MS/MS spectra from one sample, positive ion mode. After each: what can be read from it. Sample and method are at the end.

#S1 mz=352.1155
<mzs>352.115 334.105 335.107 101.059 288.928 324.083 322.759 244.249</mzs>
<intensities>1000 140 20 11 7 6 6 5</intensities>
Best ion formula, uncertain: C18H19NNaO5+. Estimated probability 0.63. Elutes at 5.5 min.
Peak assignments: 101.059 C5H9O2+; 324.083 C16H15NNaO5+; 334.105 C18H17NNaO4+; 352.115 precursor

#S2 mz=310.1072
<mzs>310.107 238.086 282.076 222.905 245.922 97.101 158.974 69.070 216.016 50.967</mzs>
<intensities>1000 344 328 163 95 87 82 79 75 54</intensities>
Best ion formula, uncertain: C18H16NO4+. Estimated probability 0.86. Elutes at 7.8 min.
Chance of each structure for C18H15NO4 [M+H]+: ethyl 4-(1,3-dioxo-4H-isoquinolin-2-yl)benzoate, CCOC(=O)c1ccc(N2C(=O)Cc3ccccc3C2=O)cc1, p=0.29; ethyl 2-(4-hydroxyphenyl)-4-oxoquinoline-1-carboxylate, CCOC(=O)n1c(-c2ccc(O)cc2)cc(=O)c2ccccc21, p=0.08; other, p=0.63
Peak assignments: 69.070 C5H9+; 238.086 C15H12NO2+; 282.076 C16H12NO4+; 310.107 precursor

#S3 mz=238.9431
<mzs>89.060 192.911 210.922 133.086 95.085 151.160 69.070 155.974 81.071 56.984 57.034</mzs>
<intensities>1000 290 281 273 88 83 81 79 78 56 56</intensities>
No annotation. Elutes at 8.0 min.

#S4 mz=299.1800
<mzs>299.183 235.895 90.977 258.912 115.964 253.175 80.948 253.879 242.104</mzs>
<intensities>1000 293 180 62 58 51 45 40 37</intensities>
Likely inorganic or metal-containing ion. Estimated probability 0.80. Elutes at 9.3 min.

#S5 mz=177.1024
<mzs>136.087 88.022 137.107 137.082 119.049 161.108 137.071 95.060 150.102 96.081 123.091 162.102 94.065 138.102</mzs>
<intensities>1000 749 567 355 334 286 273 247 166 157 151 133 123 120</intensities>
Best ion formula, uncertain: C10H13N2O+. The call may need more than this one scan. Elutes at 10.5 min.

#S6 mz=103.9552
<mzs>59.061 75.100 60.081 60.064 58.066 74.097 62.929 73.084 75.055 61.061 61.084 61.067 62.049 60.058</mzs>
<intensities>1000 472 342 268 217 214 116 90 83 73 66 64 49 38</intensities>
No annotation. Elutes at 11.8 min.

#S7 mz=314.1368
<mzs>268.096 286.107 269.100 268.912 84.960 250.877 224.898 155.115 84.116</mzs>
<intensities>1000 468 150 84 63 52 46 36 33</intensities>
Tentatively Coumarin 314, CCOC(=O)c1cc2cc3c4c(c2oc1=O)CCCN4CCC3 (C18H19NO4, [M+H]+). This scan alone may not settle the call. Estimated probability 0.60. Elutes at 12.4 min.
Chance of each structure for C18H19NO4 [M+H]+: Coumarin 314, CCOC(=O)c1cc2cc3c4c(c2oc1=O)CCCN4CCC3, p=0.60; other, p=0.40
Peak assignments: 268.096 C16H14NO3+; 286.107 C16H16NO4+

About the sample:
MS platform: Q Exactive
Preparation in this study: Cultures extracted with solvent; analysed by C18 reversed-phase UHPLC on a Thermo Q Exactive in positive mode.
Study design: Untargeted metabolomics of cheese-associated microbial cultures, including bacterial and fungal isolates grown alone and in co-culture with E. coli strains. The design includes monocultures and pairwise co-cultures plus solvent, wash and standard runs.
This injection: method: C18 RP-UHPLC positive, Q Exactive; run type: standard
Dataset: cheese cultures - Jan 2018
Keywords: cheese, bacteria, fungi, untargeted
MassIVE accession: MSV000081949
